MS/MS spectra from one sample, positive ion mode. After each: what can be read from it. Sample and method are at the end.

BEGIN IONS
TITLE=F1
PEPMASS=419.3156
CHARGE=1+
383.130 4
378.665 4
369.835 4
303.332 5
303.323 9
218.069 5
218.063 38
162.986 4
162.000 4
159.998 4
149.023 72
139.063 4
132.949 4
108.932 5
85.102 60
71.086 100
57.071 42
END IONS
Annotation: Likely formula C26H42O4 ([M+H]+, ion C26H43O4+). Likely class: Benzene and substituted derivatives. Confidence 0.94. Eluted at 9.1 min.
Chance of each structure for C26H42O4 [M+H]+: Diisononyl phthalate, CC(C)CCCCCCOC(=O)c1ccccc1C(=O)OCCCCCCC(C)C, p=0.30; Bis(3,5,5-trimethylhexyl) phthalate, CC(CCOC(=O)c1ccccc1C(=O)OCCC(C)CC(C)(C)C)CC(C)(C)C, p=0.05; bis(2,4-dimethylheptyl) benzene-1,2-dicarboxylate, CCCC(C)CC(C)COC(=O)c1ccccc1C(=O)OCC(C)CC(C)CCC, p=0.03; none of these, p=0.62

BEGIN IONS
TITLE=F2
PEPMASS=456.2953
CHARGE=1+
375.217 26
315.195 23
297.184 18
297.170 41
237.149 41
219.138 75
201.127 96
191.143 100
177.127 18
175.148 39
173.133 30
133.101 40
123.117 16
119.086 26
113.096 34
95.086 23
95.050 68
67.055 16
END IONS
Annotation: Tentatively C=CC1(C)CC(=O)C2(O)C(C)(O1)C(OC(=O)CCC)C(O)C1C(C)(C)CCC(O)C12C or a related isomer (C24H38O7, [M+NH4]+). Confidence 0.52. Eluted at 9.2 min.

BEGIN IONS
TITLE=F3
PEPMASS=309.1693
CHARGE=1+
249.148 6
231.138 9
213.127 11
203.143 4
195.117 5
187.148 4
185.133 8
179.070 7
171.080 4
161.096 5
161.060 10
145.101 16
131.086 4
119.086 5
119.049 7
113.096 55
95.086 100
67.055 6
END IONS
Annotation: Likely formula C17H24O5 ([M+H]+, ion C17H25O5+). Confidence 0.78. Eluted at 9.2 min.

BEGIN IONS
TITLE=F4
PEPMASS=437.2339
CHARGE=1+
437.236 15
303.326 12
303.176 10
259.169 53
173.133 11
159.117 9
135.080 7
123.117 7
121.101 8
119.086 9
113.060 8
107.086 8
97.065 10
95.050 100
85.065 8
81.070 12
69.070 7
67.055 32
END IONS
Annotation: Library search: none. No confident formula. Small ions: 173.133 C13H17+, 119.086 C9H11+, 97.065 C6H9O+, 95.050 C6H7O+, 81.070 C6H9+. Eluted at 9.3 min.

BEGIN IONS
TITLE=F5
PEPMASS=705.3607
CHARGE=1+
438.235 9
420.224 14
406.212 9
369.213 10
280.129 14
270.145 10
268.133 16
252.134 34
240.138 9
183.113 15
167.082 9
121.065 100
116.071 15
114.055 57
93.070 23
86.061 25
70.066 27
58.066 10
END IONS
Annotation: Tentatively Antibiotic A-54556B, CC=CC=CC=CC(=O)NC(Cc1ccccc1)C(=O)NC1COC(=O)C2CCCN2C(=O)C(C)NC(=O)C(C)N(C)C(=O)C2CCCN2C1=O or a related isomer (C37H48N6O8, [M+H]+). Likely class: Peptidomimetics. Confidence 0.70. Eluted at 9.3 min.
Chance of each structure for C37H48N6O8 [M+H]+: Antibiotic A-54556B, CC=CC=CC=CC(=O)NC(Cc1ccccc1)C(=O)NC1COC(=O)C2CCCN2C(=O)C(C)NC(=O)C(C)N(C)C(=O)C2CCCN2C1=O, p=0.70; none of these, p=0.30

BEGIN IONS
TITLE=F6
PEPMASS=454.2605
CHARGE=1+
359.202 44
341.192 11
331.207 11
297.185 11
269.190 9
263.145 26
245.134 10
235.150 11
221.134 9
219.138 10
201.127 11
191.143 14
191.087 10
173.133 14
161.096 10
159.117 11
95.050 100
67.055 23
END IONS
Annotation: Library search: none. No confident formula. Small ions: 173.133 C13H17+, 159.117 C12H15+, 95.050 C6H7O+. Eluted at 9.3 min.

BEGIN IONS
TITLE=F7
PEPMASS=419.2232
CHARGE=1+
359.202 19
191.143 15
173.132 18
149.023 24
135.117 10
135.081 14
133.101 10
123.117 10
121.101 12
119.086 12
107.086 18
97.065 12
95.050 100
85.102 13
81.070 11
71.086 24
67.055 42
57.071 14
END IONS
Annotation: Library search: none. No confident formula. Losses from the precursor: C2H4O2 to 359.202. Small ions: 173.132 C13H17+, 135.081 C9H11O+, 107.086 C8H11+, 95.050 C6H7O+, 85.102 C6H13+. Eluted at 9.3 min.

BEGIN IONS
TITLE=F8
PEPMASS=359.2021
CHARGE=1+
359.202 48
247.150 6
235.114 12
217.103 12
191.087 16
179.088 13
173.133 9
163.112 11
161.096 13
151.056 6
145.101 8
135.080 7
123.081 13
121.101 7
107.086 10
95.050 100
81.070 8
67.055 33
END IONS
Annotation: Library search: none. No confident formula. Small ions: 173.133 C13H17+, 163.112 C11H15O+, 123.081 C8H11O+, 107.086 C8H11+, 95.050 C6H7O+. Eluted at 9.3 min.

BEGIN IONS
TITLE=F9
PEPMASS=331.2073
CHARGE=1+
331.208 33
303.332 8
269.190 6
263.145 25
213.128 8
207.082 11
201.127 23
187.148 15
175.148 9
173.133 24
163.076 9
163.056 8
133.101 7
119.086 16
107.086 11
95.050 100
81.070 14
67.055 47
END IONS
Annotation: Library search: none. No confident formula. Losses from the precursor: C5H8 to 263.145. Small ions: 173.133 C13H17+, 119.086 C9H11+, 107.086 C8H11+, 95.050 C6H7O+, 81.070 C6H9+. Eluted at 9.3 min.

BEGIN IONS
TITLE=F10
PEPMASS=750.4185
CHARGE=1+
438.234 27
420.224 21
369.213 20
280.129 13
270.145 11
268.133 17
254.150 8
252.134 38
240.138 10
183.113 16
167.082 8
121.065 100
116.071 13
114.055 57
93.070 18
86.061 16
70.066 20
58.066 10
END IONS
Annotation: Tentative composition C39H56N7O8+. Confidence 0.69. Eluted at 9.3 min.

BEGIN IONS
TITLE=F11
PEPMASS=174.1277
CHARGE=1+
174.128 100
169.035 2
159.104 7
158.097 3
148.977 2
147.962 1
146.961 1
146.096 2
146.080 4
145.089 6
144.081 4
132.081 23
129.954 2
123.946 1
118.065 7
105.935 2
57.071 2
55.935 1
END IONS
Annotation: Likely 2,2,4-Trimethyl-1,2-dihydroquinoline, CC1=CC(C)(C)Nc2ccccc21 (C12H15N, [M+H]+). Likely class: Quinolines and derivatives. Confidence 0.87. Eluted at 9.3 min.
Chance of each structure for C12H15N [M+H]+: 2,2,4-Trimethyl-1,2-dihydroquinoline, CC1=CC(C)(C)Nc2ccccc21, p=0.87; none of these, p=0.13

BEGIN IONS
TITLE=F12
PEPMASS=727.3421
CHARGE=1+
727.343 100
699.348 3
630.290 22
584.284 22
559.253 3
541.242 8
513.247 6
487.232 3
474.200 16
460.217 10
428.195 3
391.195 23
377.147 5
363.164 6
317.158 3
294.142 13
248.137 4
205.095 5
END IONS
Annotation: Tentatively Antibiotic A-54556B, CC=CC=CC=CC(=O)NC(Cc1ccccc1)C(=O)NC1COC(=O)C2CCCN2C(=O)C(C)NC(=O)C(C)N(C)C(=O)C2CCCN2C1=O or a related isomer (C37H48N6O8, [M+Na]+). Confidence 0.62. Eluted at 9.3 min.
Chance of each structure for C37H48N6O8 [M+Na]+: Antibiotic A-54556B, CC=CC=CC=CC(=O)NC(Cc1ccccc1)C(=O)NC1COC(=O)C2CCCN2C(=O)C(C)NC(=O)C(C)N(C)C(=O)C2CCCN2C1=O, p=0.62; none of these, p=0.38

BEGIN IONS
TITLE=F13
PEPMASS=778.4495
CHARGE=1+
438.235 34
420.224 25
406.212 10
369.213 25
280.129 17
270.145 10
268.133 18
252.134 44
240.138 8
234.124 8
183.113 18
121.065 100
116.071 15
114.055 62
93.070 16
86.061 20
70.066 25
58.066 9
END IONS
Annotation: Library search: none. No confident formula. Small ions: 121.065 C8H9O+, 116.071 C5H10NO2+, 114.055 C5H8NO2+, 93.070 C7H9+, 86.061 C4H8NO+. Eluted at 9.3 min.

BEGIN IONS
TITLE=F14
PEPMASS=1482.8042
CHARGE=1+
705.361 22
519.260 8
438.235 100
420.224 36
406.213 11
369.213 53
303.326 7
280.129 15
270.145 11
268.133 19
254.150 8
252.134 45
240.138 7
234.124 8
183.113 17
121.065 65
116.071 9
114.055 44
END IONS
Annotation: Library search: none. No confident formula. Small ions: 121.065 C8H9O+, 116.071 C5H10NO2+, 114.055 C5H8NO2+. Eluted at 9.4 min.

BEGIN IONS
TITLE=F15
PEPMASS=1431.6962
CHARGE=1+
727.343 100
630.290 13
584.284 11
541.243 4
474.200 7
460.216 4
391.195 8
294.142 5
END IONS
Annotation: Tentative composition C74H96N12NaO16+. Some main peaks are unassigned, so the spectrum may be mixed. Eluted at 9.4 min.

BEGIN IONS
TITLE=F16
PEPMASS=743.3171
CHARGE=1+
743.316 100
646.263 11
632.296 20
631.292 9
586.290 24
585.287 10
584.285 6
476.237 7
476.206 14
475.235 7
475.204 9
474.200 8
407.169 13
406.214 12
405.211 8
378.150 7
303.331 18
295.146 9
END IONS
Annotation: Likely formula C37H48N6O8 ([M+K]+, ion C37H48KN6O8+). Another ion of the same compound would help confirm this. Confidence 0.71. Eluted at 9.4 min.

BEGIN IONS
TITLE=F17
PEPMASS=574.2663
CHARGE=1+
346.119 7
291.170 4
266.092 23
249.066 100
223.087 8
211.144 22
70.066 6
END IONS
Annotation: Tentative composition C31H36N5O6+. Confidence 0.50. Eluted at 9.4 min.

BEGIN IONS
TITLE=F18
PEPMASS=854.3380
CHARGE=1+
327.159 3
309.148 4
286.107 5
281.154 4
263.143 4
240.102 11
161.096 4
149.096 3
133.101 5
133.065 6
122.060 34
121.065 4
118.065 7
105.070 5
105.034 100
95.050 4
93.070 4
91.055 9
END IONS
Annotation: Tentatively Paclitaxel, CC(=O)OC1C(=O)C2(C)C(O)CC3OCC3(OC(C)=O)C2C(OC(=O)c2ccccc2)C2(O)CC(OC(=O)C(O)C(NC(=O)c3ccccc3)c3ccccc3)C(C)=C1C2(C)C (C47H51NO14, [M+H]+). Likely class: Prenol lipids. Confidence 0.53. Eluted at 9.4 min.
Chance of each structure for C47H51NO14 [M+H]+: Paclitaxel, CC(=O)OC1C(=O)C2(C)C(O)CC3OCC3(OC(C)=O)C2C(OC(=O)c2ccccc2)C2(O)CC(OC(=O)C(O)C(NC(=O)c3ccccc3)c3ccccc3)C(C)=C1C2(C)C, p=0.53; CC(=O)OC1C(=O)C2(C)C(O)CC3OCC3(OC(=O)c3ccccc3)C2C(OC(C)=O)C2(O)CC(OC(=O)C(O)C(NC(=O)c3ccccc3)c3ccccc3)C(C)=C1C2(C)C, p=0.05; none of these, p=0.42

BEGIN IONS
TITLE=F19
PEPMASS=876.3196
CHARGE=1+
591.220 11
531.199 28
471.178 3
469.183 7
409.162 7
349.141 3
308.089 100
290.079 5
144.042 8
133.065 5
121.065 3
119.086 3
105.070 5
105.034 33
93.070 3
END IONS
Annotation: Tentatively Paclitaxel, CC(=O)OC1C(=O)C2(C)C(O)CC3OCC3(OC(C)=O)C2C(OC(=O)c2ccccc2)C2(O)CC(OC(=O)C(O)C(NC(=O)c3ccccc3)c3ccccc3)C(C)=C1C2(C)C (C47H51NO14, [M+Na]+). Likely class: Prenol lipids. Confidence 0.56. Eluted at 9.4 min.
Chance of each structure for C47H51NO14 [M+Na]+: Paclitaxel, CC(=O)OC1C(=O)C2(C)C(O)CC3OCC3(OC(C)=O)C2C(OC(=O)c2ccccc2)C2(O)CC(OC(=O)C(O)C(NC(=O)c3ccccc3)c3ccccc3)C(C)=C1C2(C)C, p=0.56; CC(=O)OC1C(=O)C2(C)C(O)CC3OCC3(OC(=O)c3ccccc3)C2C(OC(C)=O)C2(O)CC(OC(=O)C(O)C(NC(=O)c3ccccc3)c3ccccc3)C(C)=C1C2(C)C, p=0.05; CC(=O)OC1C(=O)C2(C)C(O)CC(OC(C)=O)C3(CO3)C2C(OC(=O)c2ccccc2)C2(O)CC(OC(=O)C(O)C(NC(=O)c3ccccc3)c3ccccc3)C(C)=C1C2(C)C, p=0.04; none of these, p=0.35

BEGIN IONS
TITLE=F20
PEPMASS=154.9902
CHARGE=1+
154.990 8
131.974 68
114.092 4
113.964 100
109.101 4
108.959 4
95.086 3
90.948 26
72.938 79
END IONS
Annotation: Likely inorganic or metal-containing ion. Confidence 0.80. Eluted at 9.5 min.

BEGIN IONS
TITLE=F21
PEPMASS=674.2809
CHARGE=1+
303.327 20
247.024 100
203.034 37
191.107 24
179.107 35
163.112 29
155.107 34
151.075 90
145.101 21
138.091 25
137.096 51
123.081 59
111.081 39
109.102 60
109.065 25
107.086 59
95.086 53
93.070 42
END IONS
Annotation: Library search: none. Ranked ion formulas (unconfirmed): C34H44NO13+ (score 0.49, explains 96%). Small ions: 151.075 C9H11O2+, 123.081 C8H11O+, 109.102 C8H13+, 107.086 C8H11+, 95.086 C7H11+. Eluted at 9.5 min.

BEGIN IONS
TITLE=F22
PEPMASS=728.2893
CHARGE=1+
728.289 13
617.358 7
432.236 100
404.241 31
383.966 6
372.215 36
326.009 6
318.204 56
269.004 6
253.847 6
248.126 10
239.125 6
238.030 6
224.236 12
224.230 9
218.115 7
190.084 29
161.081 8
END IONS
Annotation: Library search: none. No confident formula. Small ions: 161.081 C7H13O4+. Eluted at 9.5 min.

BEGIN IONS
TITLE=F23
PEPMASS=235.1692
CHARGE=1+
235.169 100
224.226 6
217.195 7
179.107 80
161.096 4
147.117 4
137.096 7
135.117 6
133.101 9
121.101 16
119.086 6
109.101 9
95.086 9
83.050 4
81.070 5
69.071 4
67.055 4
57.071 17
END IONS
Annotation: Likely formula C15H22O2 ([M+H]+, ion C15H23O2+). Confidence 0.85. Eluted at 9.5 min.
Chance of each structure for C15H22O2 [M+H]+: 3,5-Ditert-butyl-4-hydroxybenzaldehyde, CC(C)(C)c1cc(C=O)cc(C(C)(C)C)c1O, p=0.48; 3,5-Di-tert-butylsalicylaldehyde, CC(C)(C)c1cc(C=O)c(O)c(C(C)(C)C)c1, p=0.07; none of these, p=0.45

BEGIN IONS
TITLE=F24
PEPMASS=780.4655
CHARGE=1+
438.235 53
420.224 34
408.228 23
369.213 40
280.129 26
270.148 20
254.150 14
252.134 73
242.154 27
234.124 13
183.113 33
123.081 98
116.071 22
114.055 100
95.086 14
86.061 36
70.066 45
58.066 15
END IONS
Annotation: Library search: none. No confident formula. Small ions: 123.081 C8H11O+, 116.071 C5H10NO2+, 114.055 C5H8NO2+, 95.086 C7H11+, 86.061 C4H8NO+. Eluted at 9.5 min.

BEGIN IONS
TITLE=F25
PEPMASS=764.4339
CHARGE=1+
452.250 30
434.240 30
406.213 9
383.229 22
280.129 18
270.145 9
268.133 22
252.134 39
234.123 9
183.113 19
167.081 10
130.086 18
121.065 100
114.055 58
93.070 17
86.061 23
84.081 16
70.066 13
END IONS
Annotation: Tentative composition C40H58N7O8+. Confidence 0.56. Eluted at 9.6 min.

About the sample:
Mass spectrometer: Q Exactive HF
Preparation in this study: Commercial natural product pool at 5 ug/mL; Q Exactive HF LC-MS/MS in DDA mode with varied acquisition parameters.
Sample metadata: method: DDA, MS2 resolution 60K; material: commercial natural products pool; dose: 5 ug/mL
Dataset: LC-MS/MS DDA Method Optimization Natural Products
Tags: Natural compounds, Parameters, DDA
Accession: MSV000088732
